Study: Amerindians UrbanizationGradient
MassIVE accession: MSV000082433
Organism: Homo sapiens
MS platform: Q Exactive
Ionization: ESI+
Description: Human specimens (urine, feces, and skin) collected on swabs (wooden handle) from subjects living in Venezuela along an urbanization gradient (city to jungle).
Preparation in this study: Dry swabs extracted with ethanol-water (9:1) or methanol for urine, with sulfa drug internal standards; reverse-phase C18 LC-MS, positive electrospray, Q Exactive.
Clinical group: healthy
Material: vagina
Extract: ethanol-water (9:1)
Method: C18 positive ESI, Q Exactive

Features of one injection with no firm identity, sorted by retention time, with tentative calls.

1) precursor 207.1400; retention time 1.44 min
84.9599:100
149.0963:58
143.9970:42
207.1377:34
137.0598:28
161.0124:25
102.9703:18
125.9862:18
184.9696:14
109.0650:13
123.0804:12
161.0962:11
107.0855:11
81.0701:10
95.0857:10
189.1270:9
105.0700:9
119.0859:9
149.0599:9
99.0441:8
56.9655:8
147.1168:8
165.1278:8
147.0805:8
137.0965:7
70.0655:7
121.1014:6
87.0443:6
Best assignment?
By mass alone: 165.1278 C11H17O+, 149.0963 C10H13O+, 137.0965 C9H13O+, 119.0859 C9H11+, 109.0650 C7H9O+, 105.0700 C8H9+, 99.0441 C5H7O2+, 95.0857 C7H11+, 87.0443 C4H7O2+, 81.0701 C6H9+.

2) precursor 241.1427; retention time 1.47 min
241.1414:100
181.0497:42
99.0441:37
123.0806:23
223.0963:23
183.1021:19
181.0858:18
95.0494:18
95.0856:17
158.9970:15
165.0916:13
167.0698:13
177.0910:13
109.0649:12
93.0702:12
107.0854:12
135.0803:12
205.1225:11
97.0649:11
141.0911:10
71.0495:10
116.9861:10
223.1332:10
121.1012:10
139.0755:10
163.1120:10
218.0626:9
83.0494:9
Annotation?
Losses from the precursor: H2O to 223.1332, 2 H2O to 205.1225, C6H10O4 to 95.0856. By mass alone: 165.0916 C10H13O2+, 163.1120 C11H15O+, 141.0911 C8H13O2+, 109.0649 C7H9O+, 107.0854 C8H11+, 99.0441 C5H7O2+, 97.0649 C6H9O+, 95.0856 C7H11+, 95.0494 C6H7O+, 93.0702 C7H9+, 83.0494 C5H7O+, 71.0495 C4H7O+.

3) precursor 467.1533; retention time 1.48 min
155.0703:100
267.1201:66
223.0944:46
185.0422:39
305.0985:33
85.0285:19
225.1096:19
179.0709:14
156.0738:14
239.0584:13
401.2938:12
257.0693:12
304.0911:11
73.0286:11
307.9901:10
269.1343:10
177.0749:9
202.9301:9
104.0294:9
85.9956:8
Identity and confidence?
By mass alone: 155.0703 C8H11O3+, 85.0285 C4H5O2+, 73.0286 C3H5O2+.

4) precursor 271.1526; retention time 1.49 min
271.1518:100 <C12H24NaO5+ precursor>
139.0391:34
89.0598:32 <C4H9O2+>
84.9599:19
99.0441:18 <C5H7O2+>
95.0492:15 <C6H7O+>
195.1228:14 <C8H19O5+ (C4H5Na lost)>
133.0859:12 <C6H13O3+>
153.0910:11 <C9H13O2+>
123.0806:11
95.0856:7 <C7H11+>
151.0392:7
235.1330:6
109.0647:6 <C7H9O+>
192.9102:6
69.0705:6 <C5H9+>
193.0441:6
159.0812:6
248.9006:6
243.0530:6
83.0493:6 <C5H7O+>
73.0287:5 <C3H5O2+>
97.0649:5 <C6H9O+>
125.0598:5 <C7H9O2+>
109.1015:5 <C8H13+>
165.0910:5 <C10H13O2+>
81.0704:5 <C6H9+>
105.0700:5 <C8H9+>
Identity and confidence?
Ion formula probably C12H24NaO5+. A better scan would help confirm this. Estimated probability 0.71.

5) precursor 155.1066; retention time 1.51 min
113.9638:100
97.0649:73 <C6H9O+ (C3H6O lost)>
155.1068:69 <C9H15O2+ precursor>
99.0441:65 <C5H7O2+ (C4H8 lost)>
131.9744:56
72.9375:55
95.0856:45 <C7H11+ (C2H4O2 lost)>
95.0492:29 <C6H7O+ (C3H8O lost)>
71.0495:27 <C4H7O+ (C5H8O lost)>
109.1013:23 <C8H13+ (CH2O2 lost)>
109.0650:23 <C7H9O+ (C2H6O lost)>
67.0546:21 <C5H7+ (C4H8O2 lost)>
93.0700:21 <C7H9+ (C2H6O2 lost)>
90.9478:21
137.0961:20 <C9H13O+ (H2O lost)>
81.0701:18 <C6H9+ (C3H6O2 lost)>
85.0650:15 <C5H9O+ (C4H6O lost)>
140.0342:15
111.0805:12 <C7H11O+ (C2H4O lost)>
137.0599:11
69.0703:9 <C5H9+ (C4H6O2 lost)>
112.0466:8
56.9653:8
111.0444:7 <C6H7O2+ (C3H8 lost)>
79.0544:6 <C6H7+ (C3H8O2 lost)>
127.0390:6
112.0392:6
55.0548:6 <C4H7+>
Annotation?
Ion formula C9H15O2+; adduct and structure open. Possibly formed in the source. Estimated probability 1.00.

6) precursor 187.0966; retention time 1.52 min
123.0805:100
151.0755:38 <C9H11O2+ (2 H2O lost)>
155.0341:35
95.0856:30 <C7H11+ (C2H4O4 lost)>
81.0701:21 <C6H9+>
169.0862:20 <C9H13O3+ (H2O lost)>
127.0391:17 <C6H7O3+ (C3H8O lost)>
141.0910:14 <C8H13O2+ (CH2O2 lost)>
105.0700:10 <C8H9+ (CH6O4 lost)>
79.0545:9 <C6H7+>
109.0649:8 <C7H9O+ (C2H6O3 lost)>
187.0969:7 <C9H15O4+ precursor>
141.0548:6 <C7H9O3+ (C2H6O lost)>
111.0443:5 <C6H7O2+ (C3H8O2 lost)>
99.0805:4 <C6H11O+ (C3H4O3 lost)>
109.0285:4
97.0650:4
88.0218:4
55.9349:3
163.9400:3
127.0755:3
123.9452:3
125.0598:3
152.0790:3
84.9598:3
128.9509:2
110.0684:2
56.9653:2
Best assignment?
Likely formula C9H14O4 ([M+H]+, ion C9H15O4+). Estimated probability 0.89.

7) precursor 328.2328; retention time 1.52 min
89.0598:100 <C4H9O2+>
283.1749:91 <C12H27O7+ (C2H7N lost)>
133.0860:68 <C6H13O3+>
177.1123:23 <C8H17O4+>
328.2329:6 <C14H34NO7+ precursor>
195.1227:5 <C8H19O5+>
284.1783:5
239.1492:5 <C10H23O6+ (C4H11NO lost)>
103.0392:3
87.0442:2
Which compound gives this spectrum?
Tentatively CCOCCOCCOCCOCCOCCOCCO (C14H30O7, [M+NH4]+). Class: Organooxygen compounds. Estimated probability 0.63.
Possible structures for C14H30O7 [M+NH4]+ (probability): 63% CCOCCOCCOCCOCCOCCOCCO; 37% something else

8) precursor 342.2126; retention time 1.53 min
181.0497:100 <C9H9O4+>
103.0390:12 <C4H7O3+>
297.1541:10 <C12H25O8+ (C2H7N lost)>
89.0596:8 <C4H9O2+>
204.9339:7
81.0337:7 <C5H5O+>
325.0907:6
133.0860:6 <C6H13O3+>
155.0705:5 <C8H11O3+>
87.0443:5 <C4H7O2+>
140.0682:5
140.0469:5
85.0286:5 <C4H5O2+>
199.0601:3
222.9444:3
109.0286:2
131.0706:2
Identity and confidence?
Ion formula probably C14H32NO8+. Estimated probability 0.67.
